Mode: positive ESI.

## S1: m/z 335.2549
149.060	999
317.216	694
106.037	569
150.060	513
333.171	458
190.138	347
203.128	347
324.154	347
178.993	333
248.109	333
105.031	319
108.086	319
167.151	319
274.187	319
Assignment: Tentative composition C19H36NaO3+. Another ion of the same compound would help confirm this. tR 289 s.

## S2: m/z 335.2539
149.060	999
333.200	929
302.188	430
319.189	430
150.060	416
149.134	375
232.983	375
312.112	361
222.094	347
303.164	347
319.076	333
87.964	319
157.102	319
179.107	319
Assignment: Tentative composition C19H36NaO3+. Another ion of the same compound would help confirm this. tR 290 s.

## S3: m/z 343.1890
163.076	999	C10H11O2+
105.033	491	C7H5O+
164.079	212
106.036	82
281.070	60
116.058	57
107.087	53	C8H11+
245.068	53
249.219	53
281.981	53
223.101	51
297.266	51
109.068	46
142.077	46
Assignment: Tentative composition C21H27O4+. A better scan would help confirm this. tR 330 s.

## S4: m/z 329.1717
149.060	999	C9H9O2+
105.032	444	C7H5O+
163.075	429	C10H11O2+
119.047	183	C8H7O+
295.220	147
91.053	112	C7H7+
150.062	71
183.107	68
106.037	66
219.210	61
109.099	58	C8H13+
151.144	58
270.191	58
133.065	56	C9H9O+
Assignment: Tentative composition C20H25O4+. tR 341 s.

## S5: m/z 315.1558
149.059	999	C9H9O2+
105.034	654	C7H5O+
150.063	226
191.121	80
106.037	77
167.146	68
245.224	68
298.148	65
186.124	62
219.209	62
151.066	59
169.123	59	C10H17O2+
283.187	59
289.164	59
Assignment: Tentative composition C19H23O4+. A better scan would help confirm this. tR 375 s.

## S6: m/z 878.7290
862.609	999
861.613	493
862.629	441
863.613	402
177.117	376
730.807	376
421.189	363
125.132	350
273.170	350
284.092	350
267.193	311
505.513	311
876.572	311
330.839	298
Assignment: Tentative composition C56H96NO6+. A better scan would help confirm this. tR 392 s.

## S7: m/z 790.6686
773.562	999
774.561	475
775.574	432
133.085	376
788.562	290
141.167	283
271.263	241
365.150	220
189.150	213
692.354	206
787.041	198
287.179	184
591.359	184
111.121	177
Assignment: Tentative composition C45H93NO7P+. tR 394 s.

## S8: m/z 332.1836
149.060	999	C9H9O2+
150.065	232
105.033	164	C7H5O+
306.925	62
254.863	56
106.037	54
128.002	48
107.969	46
209.125	35
Assignment: Tentative composition C19H26NO4+. A better scan would help confirm this. tR 532 s.

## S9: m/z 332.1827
149.060	999	C9H9O2+
105.033	292	C7H5O+
150.064	98
184.890	40
267.159	40
225.118	37
96.927	35
209.966	35
106.033	30
151.066	30
Assignment: Tentative composition C19H26NO4+. A better scan would help confirm this. tR 557 s.

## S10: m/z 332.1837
149.060	999	C9H9O2+
105.033	328	C7H5O+
150.062	288
106.037	90
115.075	55	C6H11O2+
151.061	53
197.146	53
295.200	53
138.046	51
187.004	48
145.102	46
Assignment: Tentative composition C19H26NO4+. tR 579 s.

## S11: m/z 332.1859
149.060	999	C9H9O2+
105.034	172	C7H5O+
150.065	121
106.037	56
330.322	50
295.190	41
151.067	38
148.991	31
183.209	31
Assignment: Tentative composition C19H26NO4+. A better scan would help confirm this. tR 586 s.

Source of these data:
Source: Homo sapiens
Mass spectrometer: maXis
Material: skin swab
Study: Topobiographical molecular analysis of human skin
